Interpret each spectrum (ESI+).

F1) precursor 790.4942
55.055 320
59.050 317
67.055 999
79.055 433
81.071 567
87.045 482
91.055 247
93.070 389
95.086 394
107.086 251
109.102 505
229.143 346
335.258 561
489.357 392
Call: Fragments with one fitting formula: 109.102 C8H13+, 107.086 C8H11+, 95.086 C7H11+, 93.070 C7H9+, 91.055 C7H7+. No confident formula. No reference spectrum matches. Energy setting: 27.5.

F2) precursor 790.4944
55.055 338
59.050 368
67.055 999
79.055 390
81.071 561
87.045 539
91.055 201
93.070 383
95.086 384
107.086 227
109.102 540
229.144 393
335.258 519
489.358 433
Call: Fragments with one fitting formula: 109.102 C8H13+, 107.086 C8H11+, 95.086 C7H11+, 93.070 C7H9+, 91.055 C7H7+. No confident formula. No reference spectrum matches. Energy setting: 27.5.

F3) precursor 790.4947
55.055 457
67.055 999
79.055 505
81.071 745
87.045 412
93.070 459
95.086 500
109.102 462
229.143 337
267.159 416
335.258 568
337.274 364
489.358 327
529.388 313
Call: Fragments with one fitting formula: 109.102 C8H13+, 95.086 C7H11+, 93.070 C7H9+. No confident formula. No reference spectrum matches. Energy setting: 27.5.

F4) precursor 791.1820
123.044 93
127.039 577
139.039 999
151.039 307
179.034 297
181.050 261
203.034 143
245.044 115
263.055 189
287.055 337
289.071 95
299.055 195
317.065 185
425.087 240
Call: Fragments with one fitting formula: 139.039 C7H7O3+, 127.039 C6H7O3+, 123.044 C7H7O2+. No confident formula. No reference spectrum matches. Energy setting: 27.5.

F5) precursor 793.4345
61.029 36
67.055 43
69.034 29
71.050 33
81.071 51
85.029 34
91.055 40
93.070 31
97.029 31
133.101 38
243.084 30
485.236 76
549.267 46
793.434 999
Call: Ion formula probably C40H66NaO14+. Energy setting: 27.5.
Peak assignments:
- 61.029 C2H5O2+
- 67.055 C5H7+
- 69.034 C4H5O+
- 71.050 C4H7O+
- 81.071 C6H9+
- 85.029 C4H5O2+
- 91.055 C7H7+
- 93.070 C7H9+
- 97.029 C5H5O2+
- 133.101 C10H13+
- 243.084 C9H16NaO6+
- 485.236 C22H38NaO10+
- 549.267 C27H42NaO10+
- 793.434 precursor

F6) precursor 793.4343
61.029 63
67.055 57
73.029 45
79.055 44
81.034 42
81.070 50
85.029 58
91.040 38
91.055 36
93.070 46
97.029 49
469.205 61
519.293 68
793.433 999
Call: Fragments with one fitting formula: 97.029 C5H5O2+, 93.070 C7H9+, 91.055 C7H7+, 81.070 C6H9+, 79.055 C6H7+. No confident formula. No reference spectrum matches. Energy setting: 27.5.

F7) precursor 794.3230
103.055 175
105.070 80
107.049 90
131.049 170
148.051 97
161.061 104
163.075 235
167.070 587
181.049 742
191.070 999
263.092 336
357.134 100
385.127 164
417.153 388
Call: [M+NH4]+ of C38H48O17; a weak lead is COc1cc(C(O)C(CO)Oc2c(OC)cc(C3OC(c4cc(OC)c(O)c(OC)c4)C4COCC34)cc2OC)ccc1OC1OC(CO)C(O)C(O)C1O or something close to it. Energy setting: 27.5.
Peak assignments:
- 103.055 C8H7+
- 105.070 C8H9+
- 107.049 C7H7O+
- 131.049 C9H7O+
- 161.061 C10H9O2+
- 163.075 C10H11O2+
- 167.070 C9H11O3+
- 181.049 C9H9O4+
- 191.070 C11H11O3+
- 263.092 C14H15O5+
- 357.134 C20H21O6+
- 385.127 C21H21O7+
- 417.153 C22H25O8+

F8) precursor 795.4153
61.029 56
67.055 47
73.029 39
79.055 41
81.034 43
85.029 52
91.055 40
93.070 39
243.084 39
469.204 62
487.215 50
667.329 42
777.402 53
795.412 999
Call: Fragments with one fitting formula: 93.070 C7H9+, 91.055 C7H7+. No confident formula. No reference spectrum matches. Energy setting: 27.5.

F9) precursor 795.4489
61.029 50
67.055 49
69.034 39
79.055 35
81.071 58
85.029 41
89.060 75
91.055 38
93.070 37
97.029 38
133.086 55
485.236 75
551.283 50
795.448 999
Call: Fragments with one fitting formula: 133.086 C6H13O3+, 97.029 C5H5O2+, 93.070 C7H9+, 91.055 C7H7+, 89.060 C4H9O2+, 85.029 C4H5O2+. No confident formula. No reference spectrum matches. Energy setting: 27.5.

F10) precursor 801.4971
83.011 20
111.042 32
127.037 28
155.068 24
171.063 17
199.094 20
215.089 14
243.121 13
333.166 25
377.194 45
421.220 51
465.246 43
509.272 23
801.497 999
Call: Ion formula probably C40H74NaO14+. Energy setting: 27.5.
Peak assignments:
- 83.011 C2H4NaO2+
- 111.042 C4H8NaO2+
- 127.037 C4H8NaO3+
- 155.068 C6H12NaO3+
- 171.063 C6H12NaO4+
- 199.094 C8H16NaO4+
- 215.089 C8H16NaO5+
- 243.121 C10H20NaO5+
- 377.194 C19H30NaO6+
- 421.220 C21H34NaO7+
- 465.246 C23H38NaO8+
- 509.272 C25H42NaO9+
- 801.497 precursor
Candidates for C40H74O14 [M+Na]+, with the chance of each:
- 18% Triton X-100.13, CC(C)(C)CC(C)(C)c1ccc(OCCOCCOCCOCCOCCOCCOCCOCCOCCOCCOCCOCCOCCO)cc1
- 5% CCCCCCCCc1ccc(OCCOCCOCCOCCOCCOCCOCCOCCOCCOCCOCCOCCOCCO)cc1
- 77% not listed

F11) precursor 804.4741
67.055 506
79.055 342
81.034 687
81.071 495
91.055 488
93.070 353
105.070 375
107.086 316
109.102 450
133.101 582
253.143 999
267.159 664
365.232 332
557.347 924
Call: Ion C40H70NO15+, likely [M+NH4]+ of C40H66O15; structure open. Energy setting: 27.5.
Peak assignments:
- 67.055 C5H7+
- 79.055 C6H7+
- 81.034 C5H5O+
- 81.071 C6H9+
- 91.055 C7H7+
- 93.070 C7H9+
- 105.070 C8H9+
- 107.086 C8H11+
- 109.102 C8H13+
- 133.101 C10H13+
- 253.143 C14H21O4+
- 267.159 C15H23O4+
- 365.232 C21H33O5+

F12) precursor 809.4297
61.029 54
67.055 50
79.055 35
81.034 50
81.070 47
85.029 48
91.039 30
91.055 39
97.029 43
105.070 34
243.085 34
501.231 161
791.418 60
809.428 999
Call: Mass differences fit H2O to 791.418. Fragments with one fitting formula: 105.070 C8H9+, 97.029 C5H5O2+, 91.055 C7H7+, 91.039 C3H7O3+. No confident formula. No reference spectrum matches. Energy setting: 27.5.

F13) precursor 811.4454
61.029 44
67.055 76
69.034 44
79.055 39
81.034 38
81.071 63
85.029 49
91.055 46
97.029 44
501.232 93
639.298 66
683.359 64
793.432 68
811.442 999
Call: Ion formula probably C40H68NaO15+. Energy setting: 27.5.
Peak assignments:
- 61.029 C2H5O2+
- 67.055 C5H7+
- 69.034 C4H5O+
- 79.055 C6H7+
- 81.034 C5H5O+
- 81.071 C6H9+
- 85.029 C4H5O2+
- 91.055 C7H7+
- 97.029 C5H5O2+
- 639.298 C30H48NaO13+
- 811.442 precursor

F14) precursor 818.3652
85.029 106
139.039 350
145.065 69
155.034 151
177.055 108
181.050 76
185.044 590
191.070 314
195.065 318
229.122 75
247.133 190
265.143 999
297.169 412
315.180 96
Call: Fragments with one fitting formula: 155.034 C7H7O4+, 139.039 C7H7O3+. No confident formula. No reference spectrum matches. Energy setting: 27.5.

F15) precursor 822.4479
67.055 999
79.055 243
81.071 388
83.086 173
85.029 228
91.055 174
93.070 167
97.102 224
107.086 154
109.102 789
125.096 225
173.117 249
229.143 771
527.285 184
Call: Fragments with one fitting formula: 173.117 C9H17O3+, 125.096 C8H13O+, 109.102 C8H13+, 107.086 C8H11+, 97.102 C7H13+, 93.070 C7H9+, 91.055 C7H7+. No confident formula. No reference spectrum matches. Energy setting: 27.5.

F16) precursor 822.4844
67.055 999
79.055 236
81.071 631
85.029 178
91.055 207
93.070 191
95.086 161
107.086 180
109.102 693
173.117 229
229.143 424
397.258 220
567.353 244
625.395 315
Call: Ion C40H72NO16+, likely [M+NH4]+ of C40H68O16; structure open. Energy setting: 27.5.
Peak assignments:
- 67.055 C5H7+
- 79.055 C6H7+
- 81.071 C6H9+
- 85.029 C4H5O2+
- 91.055 C7H7+
- 93.070 C7H9+
- 95.086 C7H11+
- 107.086 C8H11+
- 109.102 C8H13+
- 173.117 C9H17O3+
- 229.143 C12H21O4+
- 397.258 C22H37O6+
- 567.353 C31H51O9+
- 625.395 C34H57O10+

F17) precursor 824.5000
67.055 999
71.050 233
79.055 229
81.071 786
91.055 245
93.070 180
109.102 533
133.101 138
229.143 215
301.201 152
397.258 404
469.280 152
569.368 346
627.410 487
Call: Fragments with one fitting formula: 133.101 C10H13+, 109.102 C8H13+, 93.070 C7H9+, 91.055 C7H7+. No confident formula. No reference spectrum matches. Energy setting: 27.5.

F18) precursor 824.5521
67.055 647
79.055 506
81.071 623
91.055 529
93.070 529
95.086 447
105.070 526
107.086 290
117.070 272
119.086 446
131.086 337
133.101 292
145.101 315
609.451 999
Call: Ion formula probably C45H78NO12+. Energy setting: 27.5.
Peak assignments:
- 67.055 C5H7+
- 79.055 C6H7+
- 81.071 C6H9+
- 91.055 C7H7+
- 93.070 C7H9+
- 95.086 C7H11+
- 105.070 C8H9+
- 107.086 C8H11+
- 117.070 C9H9+
- 119.086 C9H11+
- 131.086 C10H11+
- 133.101 C10H13+
- 145.101 C11H13+

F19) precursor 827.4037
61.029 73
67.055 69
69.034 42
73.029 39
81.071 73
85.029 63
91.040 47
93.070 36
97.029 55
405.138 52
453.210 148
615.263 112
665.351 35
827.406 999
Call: Ion formula probably C39H64NaO17+. Energy setting: 27.5.
Peak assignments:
- 61.029 C2H5O2+
- 67.055 C5H7+
- 69.034 C4H5O+
- 73.029 C3H5O2+
- 81.071 C6H9+
- 85.029 C4H5O2+
- 91.040 C3H7O3+
- 93.070 C7H9+
- 97.029 C5H5O2+
- 405.138 C15H26NaO11+
- 453.210 C21H34NaO9+
- 615.263 C27H44NaO14+
- 665.351 C33H54NaO12+
- 827.406 precursor

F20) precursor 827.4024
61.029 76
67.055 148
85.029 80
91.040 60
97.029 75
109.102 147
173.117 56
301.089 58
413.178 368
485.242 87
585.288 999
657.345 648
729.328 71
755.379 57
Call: Fragments with one fitting formula: 173.117 C9H17O3+, 109.102 C8H13+, 97.029 C5H5O2+, 91.040 C3H7O3+. No confident formula. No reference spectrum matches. Energy setting: 27.5.

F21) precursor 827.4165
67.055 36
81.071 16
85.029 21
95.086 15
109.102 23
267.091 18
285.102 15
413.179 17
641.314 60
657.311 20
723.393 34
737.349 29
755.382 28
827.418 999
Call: Fragments with one fitting formula: 109.102 C8H13+. No confident formula. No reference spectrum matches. Energy setting: 27.5.

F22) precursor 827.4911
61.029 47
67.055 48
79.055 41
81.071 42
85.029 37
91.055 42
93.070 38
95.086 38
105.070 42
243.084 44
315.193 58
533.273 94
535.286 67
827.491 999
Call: Fragments with one fitting formula: 105.070 C8H9+, 95.086 C7H11+, 93.070 C7H9+, 91.055 C7H7+. No confident formula. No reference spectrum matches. Energy setting: 27.5.

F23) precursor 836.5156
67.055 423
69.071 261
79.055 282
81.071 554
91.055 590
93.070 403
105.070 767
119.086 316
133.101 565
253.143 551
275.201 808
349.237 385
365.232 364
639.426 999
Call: Ion C45H74NO13+, likely [M+NH4]+ of C45H70O13; structure open. Energy setting: 27.5.
Peak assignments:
- 67.055 C5H7+
- 69.071 C5H9+
- 79.055 C6H7+
- 81.071 C6H9+
- 91.055 C7H7+
- 93.070 C7H9+
- 105.070 C8H9+
- 119.086 C9H11+
- 133.101 C10H13+
- 253.143 C14H21O4+
- 275.201 C18H27O2+
- 349.237 C21H33O4+
- 365.232 C21H33O5+
- 639.426 C39H59O7+

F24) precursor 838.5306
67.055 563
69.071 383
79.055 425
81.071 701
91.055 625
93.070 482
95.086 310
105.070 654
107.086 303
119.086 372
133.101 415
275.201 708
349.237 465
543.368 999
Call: Ion formula probably C45H76NO13+. Energy setting: 27.5.
Peak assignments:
- 67.055 C5H7+
- 69.071 C5H9+
- 79.055 C6H7+
- 81.071 C6H9+
- 91.055 C7H7+
- 93.070 C7H9+
- 95.086 C7H11+
- 105.070 C8H9+
- 107.086 C8H11+
- 119.086 C9H11+
- 133.101 C10H13+
- 275.201 C18H27O2+
- 349.237 C21H33O4+
- 543.368 C33H51O6+

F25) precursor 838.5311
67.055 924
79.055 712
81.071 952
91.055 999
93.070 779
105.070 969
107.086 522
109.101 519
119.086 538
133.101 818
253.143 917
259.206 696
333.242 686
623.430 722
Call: Ion formula probably C45H76NO13+. Energy setting: 27.5.
Peak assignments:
- 67.055 C5H7+
- 79.055 C6H7+
- 81.071 C6H9+
- 91.055 C7H7+
- 93.070 C7H9+
- 105.070 C8H9+
- 107.086 C8H11+
- 109.101 C8H13+
- 119.086 C9H11+
- 133.101 C10H13+
- 253.143 C14H21O4+
- 259.206 C18H27O+
- 333.242 C21H33O3+

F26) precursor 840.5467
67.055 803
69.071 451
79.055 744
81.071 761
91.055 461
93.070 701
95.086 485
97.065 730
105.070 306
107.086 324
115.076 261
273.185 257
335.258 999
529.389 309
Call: Fragments with one fitting formula: 115.076 C6H11O2+, 107.086 C8H11+, 105.070 C8H9+, 97.065 C6H9O+, 95.086 C7H11+, 93.070 C7H9+, 91.055 C7H7+. No confident formula. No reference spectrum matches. Energy setting: 27.5.

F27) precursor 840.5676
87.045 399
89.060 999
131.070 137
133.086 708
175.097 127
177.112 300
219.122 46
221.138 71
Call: Ion C42H82NO15+, likely [M+NH4]+ of C42H78O15; structure open. Energy setting: 27.5.
Peak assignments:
- 87.045 C4H7O2+
- 89.060 C4H9O2+
- 131.070 C6H11O3+
- 133.086 C6H13O3+
- 175.097 C8H15O4+
- 177.112 C8H17O4+
- 219.122 C10H19O5+
- 221.138 C10H21O5+
Candidates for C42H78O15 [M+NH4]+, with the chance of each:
- 30% Triton X-100.14, CC(C)(C)CC(C)(C)c1ccc(OCCOCCOCCOCCOCCOCCOCCOCCOCCOCCOCCOCCOCCOCCO)cc1
- 15% CCCCCCCCc1ccc(OCCOCCOCCOCCOCCOCCOCCOCCOCCOCCOCCOCCOCCOCCO)cc1
- 55% not listed

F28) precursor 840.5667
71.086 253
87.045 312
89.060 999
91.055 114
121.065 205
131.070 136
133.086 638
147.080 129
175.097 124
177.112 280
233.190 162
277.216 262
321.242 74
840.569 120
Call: Ion C42H82NO15+, likely [M+NH4]+ of C42H78O15; structure open. Energy setting: 27.5.
Peak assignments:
- 71.086 C5H11+
- 87.045 C4H7O2+
- 89.060 C4H9O2+
- 91.055 C7H7+
- 121.065 C8H9O+
- 131.070 C6H11O3+
- 133.086 C6H13O3+
- 147.080 C10H11O+
- 175.097 C8H15O4+
- 177.112 C8H17O4+
- 233.190 C16H25O+
- 277.216 C18H29O2+
- 321.242 C20H33O3+
- 840.569 precursor
Candidates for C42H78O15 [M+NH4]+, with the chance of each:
- 30% Triton X-100.14, CC(C)(C)CC(C)(C)c1ccc(OCCOCCOCCOCCOCCOCCOCCOCCOCCOCCOCCOCCOCCOCCO)cc1
- 15% CCCCCCCCc1ccc(OCCOCCOCCOCCOCCOCCOCCOCCOCCOCCOCCOCCOCCOCCO)cc1
- 55% not listed

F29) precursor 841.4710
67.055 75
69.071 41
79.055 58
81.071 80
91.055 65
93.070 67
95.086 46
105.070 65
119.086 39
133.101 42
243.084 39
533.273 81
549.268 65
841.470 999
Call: Fragments with one fitting formula: 133.101 C10H13+, 119.086 C9H11+, 105.070 C8H9+, 95.086 C7H11+, 93.070 C7H9+. No confident formula. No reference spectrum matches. Energy setting: 27.5.

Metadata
Source given for the study: Ardisia japonica
Acquired on: Q Exactive
Data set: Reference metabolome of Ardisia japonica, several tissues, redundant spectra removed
